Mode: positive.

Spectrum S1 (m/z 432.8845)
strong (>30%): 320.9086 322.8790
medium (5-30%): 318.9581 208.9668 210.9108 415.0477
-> Reads as inorganic or metal-containing ion. This scan alone may not settle the call. tR 319 s.

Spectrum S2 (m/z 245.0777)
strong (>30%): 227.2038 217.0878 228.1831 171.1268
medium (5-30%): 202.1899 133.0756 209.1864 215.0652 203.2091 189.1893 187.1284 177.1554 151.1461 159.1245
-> Low-mass fragments fit 133.0756 C8H9N2+. No confident formula. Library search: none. tR 321 s.

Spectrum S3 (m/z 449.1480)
strong (>30%): 393.0856 [C15H23O8P2+ loss of C4H8] 449.1477 [C19H31O8P2+ precursor] 337.0231 [C11H15O8P2+]
medium (5-30%): 260.9915 [C5H11O8P2+]
-> Ion formula probably C19H31O8P2+. This scan alone may not settle the call. tR 324 s.
Ranked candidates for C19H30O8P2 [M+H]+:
  CC(C)(C)c1ccc(OP2(=O)OCC3(COP(=O)(O)OC3)CO2)c(C(C)(C)C)c1: 28%
  not listed: 72%

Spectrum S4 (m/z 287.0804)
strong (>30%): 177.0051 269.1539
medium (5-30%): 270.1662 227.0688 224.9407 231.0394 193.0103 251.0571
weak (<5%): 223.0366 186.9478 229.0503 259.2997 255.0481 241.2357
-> Ion formula probably C9H21O6P2+. This scan alone may not settle the call. Some main peaks are unassigned, so the spectrum may be mixed. tR 329 s.

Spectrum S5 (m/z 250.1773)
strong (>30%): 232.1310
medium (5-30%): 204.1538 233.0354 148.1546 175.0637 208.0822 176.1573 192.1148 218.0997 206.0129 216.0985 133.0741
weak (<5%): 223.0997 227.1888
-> Ion formula probably C13H25NNaO2+. This ion alone may not settle the call. Some main peaks are unassigned, so the spectrum may be mixed. tR 330 s.

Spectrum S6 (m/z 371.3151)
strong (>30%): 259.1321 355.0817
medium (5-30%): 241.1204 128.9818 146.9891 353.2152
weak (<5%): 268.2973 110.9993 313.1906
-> Ion formula C22H43O4+; adduct and structure open. This scan alone may not settle the call. Some main peaks are unassigned, so the spectrum may be mixed. tR 338 s.

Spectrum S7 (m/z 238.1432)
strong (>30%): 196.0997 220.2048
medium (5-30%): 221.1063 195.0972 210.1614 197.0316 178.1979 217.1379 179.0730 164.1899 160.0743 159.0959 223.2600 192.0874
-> Ion formula probably C13H20NO3+. This scan alone may not settle the call. Some main peaks are unassigned, so the spectrum may be mixed. tR 343 s.

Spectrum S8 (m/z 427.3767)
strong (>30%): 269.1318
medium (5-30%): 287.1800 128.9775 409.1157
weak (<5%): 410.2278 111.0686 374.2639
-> Ion formula C26H51O4+; adduct and structure open. This scan alone may not settle the call. Some main peaks are unassigned, so the spectrum may be mixed. tR 345 s.

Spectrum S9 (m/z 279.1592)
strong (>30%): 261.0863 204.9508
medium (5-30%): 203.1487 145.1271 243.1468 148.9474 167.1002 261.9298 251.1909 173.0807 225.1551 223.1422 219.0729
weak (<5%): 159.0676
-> Ion formula C16H23O4+; adduct and structure open. This scan alone may not settle the call. Some main peaks are unassigned, so the spectrum may be mixed. tR 349 s.

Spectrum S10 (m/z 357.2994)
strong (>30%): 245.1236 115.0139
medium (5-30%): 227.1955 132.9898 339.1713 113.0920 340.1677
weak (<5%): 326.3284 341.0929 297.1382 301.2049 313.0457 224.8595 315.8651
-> Ion formula C21H41O4+; adduct and structure open. This scan alone may not settle the call. Some main peaks are unassigned, so the spectrum may be mixed. tR 357 s.

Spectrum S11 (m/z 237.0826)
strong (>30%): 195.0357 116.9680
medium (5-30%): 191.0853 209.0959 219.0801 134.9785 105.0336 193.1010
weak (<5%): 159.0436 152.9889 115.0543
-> Probably not a sample metabolite as such: calcium adduct ion, CaC8H21O3S+. This scan alone may not settle the call. tR 358 s.

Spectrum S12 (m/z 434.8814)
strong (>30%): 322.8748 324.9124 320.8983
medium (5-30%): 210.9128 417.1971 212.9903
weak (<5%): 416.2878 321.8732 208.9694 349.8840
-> Reads as inorganic or metal-containing ion. This scan alone may not settle the call. tR 362 s.

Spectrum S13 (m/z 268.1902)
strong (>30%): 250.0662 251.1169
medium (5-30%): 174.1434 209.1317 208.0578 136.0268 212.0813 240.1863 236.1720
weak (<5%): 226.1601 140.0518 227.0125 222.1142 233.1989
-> Ion formula probably C15H26NO3+. Some main peaks are unassigned, so the spectrum may be mixed. tR 363 s.

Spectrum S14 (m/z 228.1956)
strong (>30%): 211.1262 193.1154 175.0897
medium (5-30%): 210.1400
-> Ion formula probably C13H26NO2+. This scan alone may not settle the call. Some main peaks are unassigned, so the spectrum may be mixed. tR 365 s.

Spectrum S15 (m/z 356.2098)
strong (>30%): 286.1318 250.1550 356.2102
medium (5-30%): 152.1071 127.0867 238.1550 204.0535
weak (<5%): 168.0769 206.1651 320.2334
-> Low-mass fragments fit 152.1071 C9H14NO+, 127.0867 C6H11N2O+. Candidate ion formulas, none certain: C17H31N3O3P+ (score 0.18, explains 96%). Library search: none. tR 366 s.

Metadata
Organism or sample type: Homo sapiens
MS platform: LTQ Orbitrap Velos
Study design: Human Calu-3 lung cells were infected with pandemic H1N1 influenza virus (Cal04) or mock-infected, and lipids were profiled over a time course. Five biological replicates per condition and time point were collected.
This injection: strain: Calu-3; time: 24 h; method: lipidomics LC-MS/MS, positive mode, C18 column, LTQ Orbitrap Velos; extract: MPLEx chloroform/methanol, organic phase (lipids); material: cultured lung cells, lipid extract; treatment: mock infection
Dataset: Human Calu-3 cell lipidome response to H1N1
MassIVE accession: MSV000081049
